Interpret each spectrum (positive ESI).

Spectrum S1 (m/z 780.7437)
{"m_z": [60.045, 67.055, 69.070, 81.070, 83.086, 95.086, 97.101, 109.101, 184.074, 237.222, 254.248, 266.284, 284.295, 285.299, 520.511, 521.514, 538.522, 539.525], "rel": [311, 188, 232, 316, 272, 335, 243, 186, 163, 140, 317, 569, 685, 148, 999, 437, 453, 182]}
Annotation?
Tentatively CCCCCCCCCCCCCCCC(O)C(CO)NC(=O)CC(CCCCCCCCCCCCC)OC(=O)CCCCCCCCCCCCCC or a related isomer (C49H97NO5, [M+H]+). Likely class: Fatty Acyls. Estimated probability 0.52. It comes off at 7.5 min.
Candidates for C49H97NO5 [M+H]+, with the chance of each: 41% CCCCCCCCCCCCCCCC(O)C(CO)NC(=O)CC(CCCCCCCCCCCCC)OC(=O)CCCCCCCCCCCCCC; 59% not listed
Peak formulas, by exact mass: 538.522 C34H68NO3+; 520.511 C34H66NO2+; 284.295 C18H38NO+; 266.284 C18H36N+; 254.248 C16H32NO+; 237.222 C16H29O+; 184.074 C9H12O4+•; 109.101 C8H13+; 97.101 C7H13+; 95.086 C7H11+; 83.086 C6H11+; 81.070 C6H9+; 69.070 C5H9+; 67.055 C5H7+; 60.045 C2H6NO+

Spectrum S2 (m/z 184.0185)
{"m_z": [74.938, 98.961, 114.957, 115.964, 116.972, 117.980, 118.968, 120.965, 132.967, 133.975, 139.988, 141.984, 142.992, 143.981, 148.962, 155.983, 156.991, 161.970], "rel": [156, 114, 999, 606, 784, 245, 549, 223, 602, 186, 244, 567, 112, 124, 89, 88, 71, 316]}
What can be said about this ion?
Reads as inorganic or metal-containing ion. Estimated probability 0.80. It comes off at 7.6 min.

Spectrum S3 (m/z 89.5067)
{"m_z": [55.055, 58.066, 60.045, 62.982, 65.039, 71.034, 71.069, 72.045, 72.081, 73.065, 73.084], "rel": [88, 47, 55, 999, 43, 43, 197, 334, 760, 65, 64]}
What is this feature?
No annotation. It comes off at 7.7 min.

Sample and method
Organism or sample type: Mus musculus
Acquired on: Q-Exactive
Sample: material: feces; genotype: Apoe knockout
Title: ApoEKO IHC mousegut
